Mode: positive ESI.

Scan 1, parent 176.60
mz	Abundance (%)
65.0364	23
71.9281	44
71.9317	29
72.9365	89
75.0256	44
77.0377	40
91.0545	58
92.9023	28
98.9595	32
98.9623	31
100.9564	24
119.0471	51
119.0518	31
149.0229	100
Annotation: Reads as inorganic or metal-containing ion. This scan alone may not settle the call. (p = 0.78). tR 9.7 min.

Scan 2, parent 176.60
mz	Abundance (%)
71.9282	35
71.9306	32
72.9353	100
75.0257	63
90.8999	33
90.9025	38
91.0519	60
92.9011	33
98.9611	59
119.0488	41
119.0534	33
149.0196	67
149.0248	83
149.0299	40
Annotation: No confident match or formula. tR 9.8 min.

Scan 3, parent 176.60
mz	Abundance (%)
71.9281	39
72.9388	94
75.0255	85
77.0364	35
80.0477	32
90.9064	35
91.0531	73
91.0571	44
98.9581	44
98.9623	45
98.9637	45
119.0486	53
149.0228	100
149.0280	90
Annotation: Not annotated. tR 9.9 min.

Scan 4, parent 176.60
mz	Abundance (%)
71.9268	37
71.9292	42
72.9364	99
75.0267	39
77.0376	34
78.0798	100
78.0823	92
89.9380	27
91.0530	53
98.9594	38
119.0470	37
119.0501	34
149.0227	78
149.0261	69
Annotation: Reads as inorganic or metal-containing ion. This scan alone may not settle the call. (p = 0.78). tR 9.6 min.

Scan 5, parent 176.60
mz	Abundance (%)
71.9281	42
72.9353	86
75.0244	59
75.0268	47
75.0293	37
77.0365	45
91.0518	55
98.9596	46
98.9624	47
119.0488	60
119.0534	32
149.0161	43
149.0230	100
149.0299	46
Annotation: Not annotated. tR 9.8 min.

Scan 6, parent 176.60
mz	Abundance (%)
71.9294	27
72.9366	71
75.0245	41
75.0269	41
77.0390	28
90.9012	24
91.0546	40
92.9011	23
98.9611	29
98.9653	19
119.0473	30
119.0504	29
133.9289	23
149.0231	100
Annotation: Reads as inorganic or metal-containing ion. This scan alone may not settle the call. (p = 0.78). tR 10.0 min.

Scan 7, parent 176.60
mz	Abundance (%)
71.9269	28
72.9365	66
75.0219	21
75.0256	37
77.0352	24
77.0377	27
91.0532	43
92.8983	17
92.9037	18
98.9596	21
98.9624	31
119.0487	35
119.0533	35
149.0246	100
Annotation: No annotation. tR 9.9 min.

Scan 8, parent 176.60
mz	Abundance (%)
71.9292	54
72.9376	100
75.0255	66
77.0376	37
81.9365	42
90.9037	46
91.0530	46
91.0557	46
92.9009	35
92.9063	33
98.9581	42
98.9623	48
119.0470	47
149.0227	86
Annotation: Reads as inorganic or metal-containing ion. This scan alone may not settle the call. (p = 0.78). tR 10.0 min.

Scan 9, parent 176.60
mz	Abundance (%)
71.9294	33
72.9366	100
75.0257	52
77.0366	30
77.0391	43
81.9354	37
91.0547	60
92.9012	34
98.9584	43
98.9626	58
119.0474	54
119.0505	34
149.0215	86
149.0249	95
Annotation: Reads as inorganic or metal-containing ion. This scan alone may not settle the call. (p = 0.78). tR 9.7 min.

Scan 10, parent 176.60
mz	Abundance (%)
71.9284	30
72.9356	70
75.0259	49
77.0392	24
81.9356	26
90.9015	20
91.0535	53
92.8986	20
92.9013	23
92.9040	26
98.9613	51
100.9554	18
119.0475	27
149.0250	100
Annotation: Reads as inorganic or metal-containing ion. This scan alone may not settle the call. (p = 0.78). tR 10.0 min.

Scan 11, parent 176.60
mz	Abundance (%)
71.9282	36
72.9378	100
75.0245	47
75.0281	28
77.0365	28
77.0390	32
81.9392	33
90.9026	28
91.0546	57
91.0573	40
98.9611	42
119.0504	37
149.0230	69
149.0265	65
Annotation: Reads as inorganic or metal-containing ion. This scan alone may not settle the call. (p = 0.78). tR 9.7 min.

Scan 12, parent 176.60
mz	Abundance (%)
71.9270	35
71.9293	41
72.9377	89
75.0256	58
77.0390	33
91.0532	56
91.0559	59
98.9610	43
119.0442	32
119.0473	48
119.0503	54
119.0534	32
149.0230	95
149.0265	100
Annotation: Reads as inorganic or metal-containing ion. This scan alone may not settle the call. (p = 0.78). tR 9.6 min.

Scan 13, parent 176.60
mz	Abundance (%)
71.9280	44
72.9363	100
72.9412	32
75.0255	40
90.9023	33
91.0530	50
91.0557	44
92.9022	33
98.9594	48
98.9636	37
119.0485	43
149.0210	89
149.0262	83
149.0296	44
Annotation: Unknown. tR 9.8 min.

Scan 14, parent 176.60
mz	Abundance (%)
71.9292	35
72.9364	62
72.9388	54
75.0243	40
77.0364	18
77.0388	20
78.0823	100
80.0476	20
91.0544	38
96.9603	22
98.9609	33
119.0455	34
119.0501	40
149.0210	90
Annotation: Reads as inorganic or metal-containing ion. This scan alone may not settle the call. (p = 0.78). tR 9.6 min.

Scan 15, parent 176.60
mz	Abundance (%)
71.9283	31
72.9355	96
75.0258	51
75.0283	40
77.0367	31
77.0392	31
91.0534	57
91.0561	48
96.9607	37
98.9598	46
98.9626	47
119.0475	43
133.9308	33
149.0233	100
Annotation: Reads as inorganic or metal-containing ion. This scan alone may not settle the call. (p = 0.78). tR 9.7 min.

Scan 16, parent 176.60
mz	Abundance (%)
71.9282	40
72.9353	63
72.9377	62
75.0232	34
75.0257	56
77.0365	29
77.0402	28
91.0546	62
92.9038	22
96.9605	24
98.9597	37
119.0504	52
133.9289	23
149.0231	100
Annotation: Reads as inorganic or metal-containing ion. This scan alone may not settle the call. (p = 0.78). tR 9.8 min.

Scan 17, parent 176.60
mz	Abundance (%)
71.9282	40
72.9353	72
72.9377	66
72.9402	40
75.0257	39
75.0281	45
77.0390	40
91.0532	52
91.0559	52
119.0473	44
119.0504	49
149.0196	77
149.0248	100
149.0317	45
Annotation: Reads as inorganic or metal-containing ion. This scan alone may not settle the call. (p = 0.78). tR 9.7 min.

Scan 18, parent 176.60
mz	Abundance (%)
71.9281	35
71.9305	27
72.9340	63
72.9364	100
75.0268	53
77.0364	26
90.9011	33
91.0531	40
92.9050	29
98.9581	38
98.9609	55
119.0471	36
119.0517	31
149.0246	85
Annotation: Reads as inorganic or metal-containing ion. This scan alone may not settle the call. (p = 0.78). tR 9.8 min.

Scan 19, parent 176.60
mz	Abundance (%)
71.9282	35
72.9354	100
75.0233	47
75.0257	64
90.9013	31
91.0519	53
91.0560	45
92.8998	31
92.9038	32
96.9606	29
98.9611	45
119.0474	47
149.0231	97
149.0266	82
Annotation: No annotation. tR 9.8 min.

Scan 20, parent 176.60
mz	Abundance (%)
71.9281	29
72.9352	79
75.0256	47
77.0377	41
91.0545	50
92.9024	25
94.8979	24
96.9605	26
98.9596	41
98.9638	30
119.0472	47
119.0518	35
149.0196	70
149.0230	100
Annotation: Reads as inorganic or metal-containing ion. This scan alone may not settle the call. (p = 0.78). tR 9.7 min.

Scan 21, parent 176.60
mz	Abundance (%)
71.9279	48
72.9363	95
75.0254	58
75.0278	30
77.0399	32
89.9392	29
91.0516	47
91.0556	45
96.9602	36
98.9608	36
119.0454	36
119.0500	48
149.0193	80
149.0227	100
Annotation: Reads as inorganic or metal-containing ion. This scan alone may not settle the call. (p = 0.78). tR 9.7 min.

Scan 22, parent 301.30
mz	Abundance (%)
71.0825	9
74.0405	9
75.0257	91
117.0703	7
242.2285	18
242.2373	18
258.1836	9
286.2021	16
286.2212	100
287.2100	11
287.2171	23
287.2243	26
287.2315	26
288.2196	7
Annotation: Unassigned. tR 9.8 min.

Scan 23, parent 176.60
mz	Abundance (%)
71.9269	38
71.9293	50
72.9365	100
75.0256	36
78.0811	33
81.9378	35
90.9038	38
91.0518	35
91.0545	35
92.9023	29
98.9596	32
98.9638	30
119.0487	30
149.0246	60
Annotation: Reads as inorganic or metal-containing ion. This scan alone may not settle the call. (p = 0.78). tR 9.6 min.

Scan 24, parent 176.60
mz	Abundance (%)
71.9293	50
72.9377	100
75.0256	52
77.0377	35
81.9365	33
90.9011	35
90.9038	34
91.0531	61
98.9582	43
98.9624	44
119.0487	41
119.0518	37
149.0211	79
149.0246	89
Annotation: Not annotated. tR 9.9 min.

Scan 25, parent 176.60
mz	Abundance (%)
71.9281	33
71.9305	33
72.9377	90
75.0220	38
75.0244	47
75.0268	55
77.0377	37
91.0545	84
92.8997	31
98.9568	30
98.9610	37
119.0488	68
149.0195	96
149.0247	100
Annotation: Reads as inorganic or metal-containing ion. This scan alone may not settle the call. (p = 0.78). tR 9.6 min.

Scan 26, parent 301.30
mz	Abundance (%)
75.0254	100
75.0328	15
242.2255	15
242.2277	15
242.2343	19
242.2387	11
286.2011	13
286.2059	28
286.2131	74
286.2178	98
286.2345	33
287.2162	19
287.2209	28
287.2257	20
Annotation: Unknown. tR 10.0 min.

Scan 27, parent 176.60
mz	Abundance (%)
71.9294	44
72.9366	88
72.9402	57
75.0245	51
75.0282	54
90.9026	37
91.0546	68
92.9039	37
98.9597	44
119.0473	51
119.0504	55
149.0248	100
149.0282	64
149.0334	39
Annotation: Not annotated. tR 9.9 min.

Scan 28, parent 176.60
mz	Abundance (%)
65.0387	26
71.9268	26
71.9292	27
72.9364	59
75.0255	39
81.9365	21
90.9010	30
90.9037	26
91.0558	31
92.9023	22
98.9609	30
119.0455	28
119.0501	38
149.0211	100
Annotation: Reads as inorganic or metal-containing ion. This scan alone may not settle the call. (p = 0.78). tR 10.0 min.

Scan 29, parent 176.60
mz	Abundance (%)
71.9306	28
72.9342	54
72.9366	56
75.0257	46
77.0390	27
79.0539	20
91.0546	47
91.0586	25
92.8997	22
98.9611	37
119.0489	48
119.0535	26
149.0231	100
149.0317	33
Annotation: No confident match or formula. tR 9.9 min.

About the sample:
Study organism: Water
Method: in-house method, reversed-phase LC-HRMS
Material: drinking water passive sampler extract
Tags: Network
